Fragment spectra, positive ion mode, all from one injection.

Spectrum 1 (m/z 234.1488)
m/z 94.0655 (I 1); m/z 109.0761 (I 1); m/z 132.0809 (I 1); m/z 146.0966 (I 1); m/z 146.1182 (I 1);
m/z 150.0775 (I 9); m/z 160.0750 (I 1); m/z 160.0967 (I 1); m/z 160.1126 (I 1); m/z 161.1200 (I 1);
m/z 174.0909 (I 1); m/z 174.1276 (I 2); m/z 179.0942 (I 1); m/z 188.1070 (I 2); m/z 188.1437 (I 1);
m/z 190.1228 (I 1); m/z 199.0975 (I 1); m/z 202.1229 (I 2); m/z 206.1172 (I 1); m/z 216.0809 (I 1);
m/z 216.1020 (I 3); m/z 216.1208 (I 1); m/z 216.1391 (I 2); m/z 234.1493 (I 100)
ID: Ion formula C14H20NO2+; adduct and structure open. Observed at 2.9 min.

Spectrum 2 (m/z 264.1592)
m/z 98.0603 (I 2) "C5H8NO+"; m/z 105.0698 (I 1) "C8H9+"; m/z 113.0600 (I 1) "C6H9O2+"; m/z 129.0549 (I 1) "C6H9O3+"; m/z 132.0652 (I 2) "C5H10NO3+";
m/z 132.0808 (I 8) "C9H10N+"; m/z 140.0706 (I 3) "C7H10NO2+"; m/z 141.0546 (I 2) "C7H9O3+"; m/z 142.0499 (I 1) "C6H8NO3+"; m/z 149.1075 (I 1);
m/z 150.1279 (I 1) "C10H16N+"; m/z 155.0710 (I 2) "C8H11O3+"; m/z 162.0914 (I 1) "C10H12NO+"; m/z 163.0762 (I 1) "C10H11O2+"; m/z 176.1071 (I 4) "C11H14NO+";
m/z 186.0921 (I 1) "C12H12NO+"; m/z 190.1230 (I 3) "C12H16NO+"; m/z 200.1068 (I 2) "C13H14NO+"; m/z 202.1229 (I 1) "C13H16NO+"; m/z 204.1006 (I 4);
m/z 204.1389 (I 2) "C13H18NO+"; m/z 214.0865 (I 1); m/z 214.1052 (I 1); m/z 218.1182 (I 3) "C13H16NO2+"; m/z 218.1545 (I 1) "C14H20NO+";
m/z 228.1020 (I 2); m/z 228.1377 (I 2) "C15H18NO+"; m/z 232.0970 (I 3); m/z 232.1168 (I 2); m/z 232.1359 (I 1);
m/z 246.0746 (I 2); m/z 246.1124 (I 11); m/z 246.1513 (I 4); m/z 246.1854 (I 1); m/z 247.1086 (I 1);
m/z 264.1599 (I 100) "C15H22NO3+ (precursor)"
ID: Ion formula C15H22NO3+; adduct and structure open. (p = 0.91). Observed at 2.9 min.

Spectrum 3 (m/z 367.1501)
m/z 111.0446 (I 4) "C6H7O2+"; m/z 119.0858 (I 6) "C9H11+"; m/z 152.0704 (I 6) "C8H10NO2+"; m/z 173.0965 (I 4) "C12H13O+"; m/z 189.0907 (I 5) "C12H13O2+";
m/z 206.0813 (I 4) "C11H12NO3+"; m/z 215.1068 (I 5) "C14H15O2+"; m/z 217.0851 (I 4) "C13H13O3+"; m/z 233.0825 (I 4); m/z 241.1224 (I 5) "C16H17O2+";
m/z 243.1014 (I 5) "C15H15O3+"; m/z 257.1178 (I 5) "C16H17O3+"; m/z 271.0997 (I 5); m/z 275.1013 (I 10); m/z 277.1182 (I 4) "C14H17N2O4+";
m/z 285.1136 (I 8); m/z 289.1153 (I 6) "C12H19NO7+•"; m/z 293.1102 (I 4); m/z 303.0905 (I 10); m/z 303.1295 (I 8);
m/z 304.1175 (I 8) "C16H18NO5+"; m/z 305.1498 (I 7) "C16H21N2O4+"; m/z 307.1286 (I 6) "C15H19N2O5+"; m/z 308.1122 (I 5) "C15H18NO6+"; m/z 317.1129 (I 9) "C16H17N2O5+";
m/z 321.1051 (I 9); m/z 321.1433 (I 9); m/z 331.0873 (I 4); m/z 331.1253 (I 15); m/z 332.1151 (I 6);
m/z 335.1248 (I 6) "C16H19N2O6+"; m/z 349.1002 (I 19); m/z 349.1397 (I 45) "C17H21N2O6+"; m/z 349.1798 (I 7); m/z 350.1257 (I 9);
m/z 367.1507 (I 100) "C17H23N2O7+ (precursor)"
ID: Ion formula C17H23N2O7+; adduct and structure open. This scan alone may not settle the call. (p = 0.97). Observed at 2.7 min.

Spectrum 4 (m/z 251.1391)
m/z 122.0601 (I 5) "C7H8NO+"; m/z 138.0552 (I 2) "C7H8NO2+"; m/z 139.0867 (I 2) "C7H11N2O+"; m/z 140.0706 (I 20) "C7H10NO2+"; m/z 205.0979 (I 2) "C11H13N2O2+";
m/z 205.1369 (I 4); m/z 215.0819 (I 13); m/z 215.1176 (I 4) "C13H15N2O+"; m/z 219.0786 (I 2); m/z 219.1131 (I 8) "C12H15N2O2+";
m/z 233.0924 (I 34); m/z 233.1287 (I 39) "C13H17N2O2+"; m/z 234.1127 (I 6) "C13H16NO3+"; m/z 251.1396 (I 100) "C13H19N2O3+ (precursor)"
ID: Ion C13H19N2O3+, likely [M+H]+ of C13H18N2O3; structure open. (p = 0.88). Observed at 2.8 min.
Ranked candidates for C13H18N2O3 [M+H]+: Cladosin C (major tautomer), CC(C)=C1NC(=O)C(C(=N)C=CCC(C)O)=C1O (0.14); something else (0.86)

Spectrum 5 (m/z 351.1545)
m/z 99.0445 (I 3) "C5H7O2+"; m/z 109.0650 (I 3) "C7H9O+"; m/z 111.0440 (I 3) "C6H7O2+"; m/z 122.0604 (I 3) "C7H8NO+"; m/z 124.0759 (I 3) "C7H10NO+";
m/z 140.0706 (I 4) "C7H10NO2+"; m/z 157.1009 (I 4) "C12H13+"; m/z 159.0801 (I 3) "C11H11O+"; m/z 173.0963 (I 3) "C12H13O+"; m/z 176.1429 (I 3) "C12H18N+";
m/z 185.0967 (I 3) "C13H13O+"; m/z 199.1111 (I 3) "C14H15O+"; m/z 213.0905 (I 4) "C14H13O2+"; m/z 215.1079 (I 3); m/z 241.1228 (I 3) "C16H17O2+";
m/z 259.1317 (I 3); m/z 263.1022 (I 3) "C13H15N2O4+"; m/z 269.1178 (I 3); m/z 273.1223 (I 3); m/z 275.1375 (I 3);
m/z 287.0981 (I 3); m/z 287.1335 (I 3); m/z 291.0945 (I 4); m/z 291.1327 (I 6); m/z 301.0867 (I 3);
m/z 301.1190 (I 9) "C16H17N2O4+"; m/z 305.1101 (I 6); m/z 305.1473 (I 6); m/z 307.1663 (I 3) "C16H23N2O4+"; m/z 310.1305 (I 3);
m/z 315.1288 (I 4); m/z 319.1290 (I 24) "C16H19N2O5+"; m/z 333.1052 (I 10); m/z 333.1443 (I 23) "C17H21N2O5+"; m/z 334.1309 (I 4);
m/z 351.1558 (I 100) "C17H23N2O6+ (precursor)"
ID: Best ion formula, uncertain: C17H23N2O6+. (p = 0.85). Observed at 3.0 min.

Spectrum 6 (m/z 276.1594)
m/z 81.0702 (I 1) "C6H9+"; m/z 112.0756 (I 1) "C6H10NO+"; m/z 113.0598 (I 1) "C6H9O2+"; m/z 121.1012 (I 1) "C9H13+"; m/z 124.0758 (I 1) "C7H10NO+";
m/z 126.0546 (I 1) "C6H8NO2+"; m/z 143.0853 (I 1) "C11H11+"; m/z 146.0967 (I 2) "C10H12N+"; m/z 147.1037 (I 1); m/z 149.0963 (I 1) "C10H13O+";
m/z 150.0554 (I 1) "C8H8NO2+"; m/z 153.0550 (I 1) "C8H9O3+"; m/z 156.1021 (I 1) "C8H14NO2+"; m/z 158.0964 (I 1) "C11H12N+"; m/z 174.0918 (I 1) "C11H12NO+";
m/z 184.1126 (I 1) "C13H14N+"; m/z 198.1284 (I 1) "C14H16N+"; m/z 202.1226 (I 1) "C13H16NO+"; m/z 206.1170 (I 2) "C12H16NO2+"; m/z 216.1024 (I 1) "C13H14NO2+";
m/z 216.1392 (I 2) "C14H18NO+"; m/z 223.0954 (I 1); m/z 230.1176 (I 1) "C14H16NO2+"; m/z 230.1550 (I 1) "C15H20NO+"; m/z 231.1137 (I 1);
m/z 232.1331 (I 1) "C14H18NO2+"; m/z 232.1692 (I 1) "C15H22NO+"; m/z 240.1388 (I 1) "C16H18NO+"; m/z 241.1067 (I 1); m/z 258.0396 (I 1);
m/z 258.1130 (I 1); m/z 258.1254 (I 1) "C16H18O3+•"; m/z 258.1499 (I 6) "C16H20NO2+"; m/z 259.1114 (I 1); m/z 262.0342 (I 2);
m/z 276.1600 (I 100) "C16H22NO3+ (precursor)"
ID: Ion C16H22NO3+, likely [M+H]+ of C16H21NO3; structure open. (p = 0.71). Observed at 3.0 min.
Ranked candidates for C16H21NO3 [M+H]+: Annotinine, CC1CC23C4CCCN2CC2OC2C13C1CC4OC1=O (0.15); Annotine, CC12CC34C5CCCN3CC=CC4(O)C1CC5OC2=O (0.10); O=C1CC2=C(CCCN3CCC4=CCC(O)CC423)CO1 (0.09); something else (0.66)

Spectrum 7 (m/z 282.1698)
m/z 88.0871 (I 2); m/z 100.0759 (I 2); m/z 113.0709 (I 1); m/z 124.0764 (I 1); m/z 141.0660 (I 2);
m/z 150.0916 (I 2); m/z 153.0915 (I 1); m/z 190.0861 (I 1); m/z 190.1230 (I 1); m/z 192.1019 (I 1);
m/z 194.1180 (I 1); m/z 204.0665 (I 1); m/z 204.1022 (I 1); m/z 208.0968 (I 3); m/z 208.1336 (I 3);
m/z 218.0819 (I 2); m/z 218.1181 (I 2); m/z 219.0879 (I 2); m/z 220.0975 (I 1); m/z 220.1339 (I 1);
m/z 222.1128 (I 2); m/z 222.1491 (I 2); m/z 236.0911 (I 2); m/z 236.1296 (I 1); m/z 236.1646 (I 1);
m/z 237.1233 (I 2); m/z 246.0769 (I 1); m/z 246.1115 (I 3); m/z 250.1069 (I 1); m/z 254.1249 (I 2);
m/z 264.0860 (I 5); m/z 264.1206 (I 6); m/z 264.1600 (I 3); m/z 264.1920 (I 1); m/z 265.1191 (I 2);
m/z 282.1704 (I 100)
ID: Ion C15H24NO4+, likely [M+H]+ of C15H23NO4; structure open. Observed at 2.7 min.

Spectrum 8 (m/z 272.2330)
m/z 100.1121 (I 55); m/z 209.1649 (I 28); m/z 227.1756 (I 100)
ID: Precursor loses C2H7N to 227.1756. Candidate ion formulas, none certain: C14H30N3O2+ 0.83. If right, neutral C14H29N3O2, [M+H]+. If C14H30N3O2+: assigned ions: 227.1756 C12H23N2O2+, 209.1649 C12H21N2O+, 100.1121 C6H14N+. Observed at 3.0 min.

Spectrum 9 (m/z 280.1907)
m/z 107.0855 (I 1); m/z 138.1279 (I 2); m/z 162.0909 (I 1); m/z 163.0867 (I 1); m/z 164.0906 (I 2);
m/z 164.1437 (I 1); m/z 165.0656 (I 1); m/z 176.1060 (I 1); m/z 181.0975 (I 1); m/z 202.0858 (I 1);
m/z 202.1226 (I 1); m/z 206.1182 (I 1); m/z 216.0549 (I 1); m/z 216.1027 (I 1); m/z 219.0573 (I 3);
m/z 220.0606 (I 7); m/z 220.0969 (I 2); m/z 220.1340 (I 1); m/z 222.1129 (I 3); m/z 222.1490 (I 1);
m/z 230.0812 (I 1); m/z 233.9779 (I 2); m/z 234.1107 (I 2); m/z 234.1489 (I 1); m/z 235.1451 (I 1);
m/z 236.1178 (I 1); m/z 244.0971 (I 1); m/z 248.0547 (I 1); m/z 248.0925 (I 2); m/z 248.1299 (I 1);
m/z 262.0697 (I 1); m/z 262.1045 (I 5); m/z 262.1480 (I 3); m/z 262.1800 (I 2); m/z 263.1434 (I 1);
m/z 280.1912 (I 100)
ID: Best ion formula, uncertain: C16H26NO3+. This scan alone may not settle the call. Observed at 2.8 min.

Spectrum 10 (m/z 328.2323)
m/z 89.0598 (I 93) "C4H9O2+"; m/z 100.1120 (I 21); m/z 102.1279 (I 6); m/z 124.0756 (I 6); m/z 133.0859 (I 72) "C6H13O3+";
m/z 145.0496 (I 13) "C6H9O4+"; m/z 145.1018 (I 5) "C11H13+"; m/z 175.0756 (I 5); m/z 177.1125 (I 27) "C8H17O4+"; m/z 184.1340 (I 16);
m/z 185.0968 (I 5); m/z 189.0908 (I 5); m/z 194.1180 (I 6); m/z 209.1650 (I 8); m/z 219.1024 (I 6);
m/z 222.1130 (I 5); m/z 227.1756 (I 43); m/z 236.0925 (I 5); m/z 246.1143 (I 6); m/z 250.1088 (I 5);
m/z 264.0863 (I 5); m/z 264.1232 (I 6); m/z 268.1530 (I 15); m/z 275.0948 (I 5); m/z 275.1274 (I 5);
m/z 282.0981 (I 7); m/z 283.1754 (I 100) "C12H27O7+"; m/z 292.0832 (I 8); m/z 292.1180 (I 9); m/z 293.1021 (I 6);
m/z 296.1118 (I 6); m/z 310.0941 (I 16); m/z 310.1300 (I 15); m/z 310.1656 (I 12); m/z 310.2016 (I 7);
m/z 311.1207 (I 10)
ID: Best ion formula, uncertain: C14H34NO7+. Class: Organooxygen compounds. This scan alone may not settle the call. (p = 0.86). Observed at 3.0 min.

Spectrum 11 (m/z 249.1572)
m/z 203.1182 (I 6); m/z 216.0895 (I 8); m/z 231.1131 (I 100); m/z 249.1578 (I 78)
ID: Best ion formula, uncertain: C12H22N2NaO2+. This ion alone may not settle the call. Observed at 3.0 min.

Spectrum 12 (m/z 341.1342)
m/z 109.0650 (I 19) "C7H9O+"; m/z 123.0804 (I 18) "C8H11O+"; m/z 147.0809 (I 18) "C10H11O+"; m/z 159.0805 (I 19) "C11H11O+"; m/z 161.0961 (I 24) "C11H13O+";
m/z 163.0752 (I 18) "C10H11O2+"; m/z 173.0963 (I 24) "C12H13O+"; m/z 175.0755 (I 25) "C11H11O2+"; m/z 189.0914 (I 30) "C12H13O2+"; m/z 191.0701 (I 20) "C11H11O3+";
m/z 195.1127 (I 29) "C10H15N2O2+"; m/z 203.0703 (I 27) "C12H11O3+"; m/z 231.0657 (I 20) "C13H11O4+"; m/z 231.1021 (I 23) "C14H15O3+"; m/z 234.1117 (I 23) "C13H16NO3+";
m/z 245.0811 (I 19) "C14H13O4+"; m/z 259.0974 (I 26); m/z 261.1600 (I 19); m/z 263.1003 (I 25); m/z 264.0870 (I 25) "C13H14NO5+";
m/z 277.1108 (I 37); m/z 278.1034 (I 26) "C14H16NO5+"; m/z 279.1685 (I 40); m/z 281.1143 (I 25); m/z 291.0956 (I 23);
m/z 295.1268 (I 38); m/z 296.1141 (I 22); m/z 305.1073 (I 29); m/z 306.0994 (I 23); m/z 309.1080 (I 40) "C14H17N2O6+";
m/z 309.1458 (I 32); m/z 323.1225 (I 100); m/z 323.1617 (I 38); m/z 324.1091 (I 52); m/z 324.1457 (I 29);
m/z 341.1292 (I 37)
ID: Best ion formula, uncertain: C15H21N2O7+. This ion alone may not settle the call. (p = 0.89). Observed at 3.0 min.

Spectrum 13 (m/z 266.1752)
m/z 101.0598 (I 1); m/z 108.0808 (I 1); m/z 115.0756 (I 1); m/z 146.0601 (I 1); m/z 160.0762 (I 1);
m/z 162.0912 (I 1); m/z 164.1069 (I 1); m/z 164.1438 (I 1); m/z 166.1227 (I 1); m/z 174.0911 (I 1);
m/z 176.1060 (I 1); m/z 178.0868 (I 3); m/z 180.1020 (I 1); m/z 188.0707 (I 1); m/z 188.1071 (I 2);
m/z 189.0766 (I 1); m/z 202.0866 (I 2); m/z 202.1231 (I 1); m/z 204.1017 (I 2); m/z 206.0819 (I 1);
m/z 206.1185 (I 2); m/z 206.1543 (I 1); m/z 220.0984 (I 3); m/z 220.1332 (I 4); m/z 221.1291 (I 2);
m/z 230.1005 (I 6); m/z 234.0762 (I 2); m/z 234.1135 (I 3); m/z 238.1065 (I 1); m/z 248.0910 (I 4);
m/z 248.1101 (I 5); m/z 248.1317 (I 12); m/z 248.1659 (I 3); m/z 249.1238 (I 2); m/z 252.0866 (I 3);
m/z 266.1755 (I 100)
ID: Best ion formula, uncertain: C15H24NO3+. Observed at 2.8 min.

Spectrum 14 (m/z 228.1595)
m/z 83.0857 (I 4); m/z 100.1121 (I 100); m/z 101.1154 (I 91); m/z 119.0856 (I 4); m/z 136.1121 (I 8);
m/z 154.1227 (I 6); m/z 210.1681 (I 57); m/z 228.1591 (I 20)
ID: Ion formula C12H22NO3+; adduct and structure open. This scan alone may not settle the call. Observed at 3.0 min.

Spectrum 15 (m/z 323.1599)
m/z 84.0810 (I 4) "C5H10N+"; m/z 94.0651 (I 2) "C6H8N+"; m/z 97.0284 (I 2) "C5H5O2+"; m/z 123.0796 (I 2) "C8H11O+"; m/z 143.0857 (I 2) "C11H11+";
m/z 150.0551 (I 2) "C8H8NO2+"; m/z 164.0713 (I 2) "C9H10NO2+"; m/z 171.0806 (I 3) "C12H11O+"; m/z 173.0960 (I 2) "C12H13O+"; m/z 213.0911 (I 3) "C14H13O2+";
m/z 216.1020 (I 3) "C13H14NO2+"; m/z 217.1217 (I 3) "C14H17O2+"; m/z 218.0819 (I 2) "C12H12NO3+"; m/z 232.0968 (I 2) "C13H14NO3+"; m/z 234.1139 (I 3);
m/z 245.0929 (I 4) "C13H13N2O3+"; m/z 245.1278 (I 3) "C14H17N2O2+"; m/z 249.1239 (I 3) "C13H17N2O3+"; m/z 259.1033 (I 4); m/z 260.0928 (I 4);
m/z 261.1254 (I 7); m/z 261.1603 (I 4) "C15H21N2O2+"; m/z 263.1017 (I 4); m/z 273.0886 (I 2); m/z 273.1216 (I 3);
m/z 277.1185 (I 7) "C14H17N2O4+"; m/z 277.1544 (I 2) "C15H21N2O3+"; m/z 287.1009 (I 5); m/z 287.1336 (I 2); m/z 291.0980 (I 20);
m/z 291.1347 (I 5) "C15H19N2O4+"; m/z 305.1128 (I 22); m/z 305.1500 (I 21) "C16H21N2O4+"; m/z 306.0966 (I 3); m/z 306.1371 (I 3);
m/z 323.1616 (I 100) "C16H23N2O5+ (precursor)"
ID: Best ion formula, uncertain: C16H23N2O5+. This scan alone may not settle the call. (p = 0.80). Observed at 2.9 min.

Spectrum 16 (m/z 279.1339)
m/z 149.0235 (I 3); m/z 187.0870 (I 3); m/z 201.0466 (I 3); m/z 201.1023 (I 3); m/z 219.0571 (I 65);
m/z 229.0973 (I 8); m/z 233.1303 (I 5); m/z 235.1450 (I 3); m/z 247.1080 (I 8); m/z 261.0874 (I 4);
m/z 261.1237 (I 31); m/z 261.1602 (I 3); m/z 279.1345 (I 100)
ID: Best ion formula, uncertain: C14H19N2O4+. This scan alone may not settle the call. Observed at 3.0 min.

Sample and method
Source given for the study: environmental samples
Mass spectrometer: Q Exactive
Extract: solid phase extraction (PPL), methanol
Material: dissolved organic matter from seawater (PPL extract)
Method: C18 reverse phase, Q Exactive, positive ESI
Project: Lab ETNP 2017 and 2018
